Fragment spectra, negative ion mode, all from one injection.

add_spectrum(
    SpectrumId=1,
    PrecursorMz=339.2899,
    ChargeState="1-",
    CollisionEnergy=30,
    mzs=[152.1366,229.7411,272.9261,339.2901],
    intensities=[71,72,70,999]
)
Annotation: Best ion formula, uncertain: C21H39O3-. The spectrum may be mixed. Retention time: 1008 s.

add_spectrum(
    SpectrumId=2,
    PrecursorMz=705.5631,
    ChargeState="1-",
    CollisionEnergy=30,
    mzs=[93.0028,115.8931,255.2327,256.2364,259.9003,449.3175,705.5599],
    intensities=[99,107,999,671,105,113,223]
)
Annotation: Probably PE O-34:0, C39H80NO7P, as [M-H]-. What was isolated is the M+1 isotope of that ion. Confidence 0.81. Retention time: 1010 s.

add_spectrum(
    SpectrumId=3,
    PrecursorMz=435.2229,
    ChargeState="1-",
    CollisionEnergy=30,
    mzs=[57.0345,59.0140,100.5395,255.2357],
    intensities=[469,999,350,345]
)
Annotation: Best ion formula, uncertain: C20H35O10-. Confidence 0.54. Retention time: 1009 s.
Assigned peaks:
- 59.0140 C2H3O2-
- 57.0345 C3H5O-

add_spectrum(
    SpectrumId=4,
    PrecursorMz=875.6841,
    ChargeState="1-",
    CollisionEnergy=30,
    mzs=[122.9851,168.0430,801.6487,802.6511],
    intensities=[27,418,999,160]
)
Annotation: Probably SM 41:1;O3, C46H93N2O7P, as [M+CH3COO]-. Confidence 0.86. Retention time: 1008 s.
Assigned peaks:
- 801.6487 C45H90N2O7P- loss of C3H6O2
- 168.0430 C4H11NO4P-

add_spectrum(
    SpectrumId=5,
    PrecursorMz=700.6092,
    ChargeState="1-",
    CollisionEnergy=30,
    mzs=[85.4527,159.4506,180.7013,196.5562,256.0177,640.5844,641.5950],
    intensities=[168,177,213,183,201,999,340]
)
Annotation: Best ion formula, uncertain: C41H82NO7-. Retention time: 1010 s.

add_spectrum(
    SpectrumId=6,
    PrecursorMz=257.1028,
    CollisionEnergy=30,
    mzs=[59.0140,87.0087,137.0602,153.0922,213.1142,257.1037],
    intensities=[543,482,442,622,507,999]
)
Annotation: C12H17O6-; most likely C12H18O6 as [M-H]-. No structure assigned. Confidence 0.71. The spectrum may be mixed. Retention time: 1010 s.
Possible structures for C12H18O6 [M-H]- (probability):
- bis(4-hydroxybut-1-enyl) butanedioate, O=C(CCC(=O)OC=CCCO)OC=CCCO (0.07)
- Hexylitaconic acid E, C=C(C(=O)O)C(CCCCCOC(C)=O)C(=O)O (0.07)
- 3,5-diacetyloxy-4-methylcyclohexane-1-carboxylic acid, CC(=O)OC1CC(C(=O)O)CC(OC(C)=O)C1C (0.05)
- other (0.81)
Assigned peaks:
- 257.1037 precursor
- 153.0922 C9H13O2- loss of C3H4O4
- 137.0602 C8H9O2- loss of C4H8O4
- 87.0087 C3H3O3- loss of C9H14O3
- 59.0140 C2H3O2- loss of C10H14O4

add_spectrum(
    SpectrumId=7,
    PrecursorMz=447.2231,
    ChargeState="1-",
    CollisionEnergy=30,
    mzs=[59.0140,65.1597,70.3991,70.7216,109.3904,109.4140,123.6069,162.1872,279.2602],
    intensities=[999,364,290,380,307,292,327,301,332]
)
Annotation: Best ion formula, uncertain: C21H35O10-. Some main peaks are unassigned, so the spectrum may be mixed. Retention time: 1009 s.

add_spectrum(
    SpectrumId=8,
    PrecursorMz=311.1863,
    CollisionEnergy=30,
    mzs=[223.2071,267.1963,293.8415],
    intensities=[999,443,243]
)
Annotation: [M-H]- of C17H28O5; best candidate, uncertain: COC(C)(C)CCCC(C)CC=C(C(=O)O)C(C)=CC(=O)O. Confidence 0.52. The spectrum may be mixed. Retention time: 1009 s.
Possible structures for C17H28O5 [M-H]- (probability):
- COC(C)(C)CCCC(C)CC=C(C(=O)O)C(C)=CC(=O)O (0.52)
- 5-oxo-2-(1-oxododecan-2-yl)oxolane-2-carboxylic acid, CCCCCCCCCCC(C=O)C1(C(=O)O)CCC(=O)O1 (0.03)
- other (0.45)
Assigned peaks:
- 267.1963 C16H27O3- loss of CO2
- 223.2071 C15H27O- loss of C2O4

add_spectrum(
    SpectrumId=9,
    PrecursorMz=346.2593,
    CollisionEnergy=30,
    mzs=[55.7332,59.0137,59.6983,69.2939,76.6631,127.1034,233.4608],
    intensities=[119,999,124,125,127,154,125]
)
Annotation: Ion formula C18H36NO5-; adduct and structure open. A better scan would help confirm this. Confidence 0.95. Retention time: 1010 s.
Assigned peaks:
- 59.0137 C2H3O2-

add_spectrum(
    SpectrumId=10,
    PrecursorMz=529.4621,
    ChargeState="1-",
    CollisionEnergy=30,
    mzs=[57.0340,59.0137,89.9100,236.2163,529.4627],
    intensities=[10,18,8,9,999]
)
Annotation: Best ion formula, uncertain: C35H61O3-. Confidence 0.79. Retention time: 1010 s.
Assigned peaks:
- 529.4627 precursor
- 59.0137 C2H3O2-
- 57.0340 C3H5O-

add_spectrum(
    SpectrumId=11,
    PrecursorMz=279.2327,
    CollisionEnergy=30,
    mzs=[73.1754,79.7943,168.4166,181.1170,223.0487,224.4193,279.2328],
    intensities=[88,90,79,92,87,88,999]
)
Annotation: Best ion formula, uncertain: C18H31O2-. A better scan would help confirm this. Retention time: 1008 s.

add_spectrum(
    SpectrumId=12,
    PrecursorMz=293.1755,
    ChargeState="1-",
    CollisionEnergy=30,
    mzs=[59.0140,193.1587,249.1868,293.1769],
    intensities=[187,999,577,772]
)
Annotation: C17H25O4-; most likely C17H26O4 as [M-H]-. No structure assigned. Retention time: 1008 s.

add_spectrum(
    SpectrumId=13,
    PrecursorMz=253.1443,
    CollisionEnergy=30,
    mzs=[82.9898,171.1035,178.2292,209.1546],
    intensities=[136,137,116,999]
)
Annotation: C14H21O4-; most likely C14H22O4 as [M-H]-. No structure assigned. Confidence 0.84. The spectrum may be mixed. Retention time: 1010 s.
Possible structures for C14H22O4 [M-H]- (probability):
- C=C1C(=O)OC(CCCCCCCC)C1C(=O)O (0.26)
- 4-methyl-2-octyl-5-oxo-2H-furan-3-carboxylic acid, CCCCCCCCC1OC(=O)C(C)=C1C(=O)O (0.04)
- other (0.70)
Assigned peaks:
- 209.1546 C13H21O2- loss of CO2
- 171.1035 C9H15O3- loss of C5H6O

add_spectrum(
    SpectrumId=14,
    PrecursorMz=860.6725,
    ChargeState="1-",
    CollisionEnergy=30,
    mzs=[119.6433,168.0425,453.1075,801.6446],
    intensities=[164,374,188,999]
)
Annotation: Tentatively the lipid HexCer 40:1;O3 (C46H89NO9, [M+CH3COO]-). What was isolated is the M+2 isotope of that ion. Confidence 0.65. Retention time: 1010 s.

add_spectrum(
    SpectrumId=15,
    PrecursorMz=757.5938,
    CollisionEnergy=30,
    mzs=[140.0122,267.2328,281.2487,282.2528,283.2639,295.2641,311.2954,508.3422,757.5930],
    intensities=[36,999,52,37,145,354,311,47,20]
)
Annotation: Tentatively the lipid PE O-38:2 (C43H84NO7P, [M-H]-). What was isolated is the M+1 isotope of that ion. Confidence 0.51. Retention time: 1008 s.

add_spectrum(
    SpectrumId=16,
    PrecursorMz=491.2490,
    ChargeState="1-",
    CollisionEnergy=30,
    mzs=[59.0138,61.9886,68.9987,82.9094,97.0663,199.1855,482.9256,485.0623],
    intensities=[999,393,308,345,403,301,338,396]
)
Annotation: Best ion formula, uncertain: C23H39O11-. A better scan would help confirm this. Some main peaks are unassigned, so the spectrum may be mixed. Retention time: 1009 s.

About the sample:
Sample origin: Caenorhabditis elegans
Mass spectrometer: Thermo Orbitrap ID-X Tribrid
Study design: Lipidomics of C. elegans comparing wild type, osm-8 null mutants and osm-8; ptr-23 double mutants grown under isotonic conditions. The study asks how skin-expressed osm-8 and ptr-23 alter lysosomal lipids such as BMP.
This injection: time: day 1 adult; material: whole worms (day 1 adults); method: negative mode lipidomics, C18; medium: NGM plates with OP50, 51 mM NaCl; genotype: osm-8(dr170) mutant
Study: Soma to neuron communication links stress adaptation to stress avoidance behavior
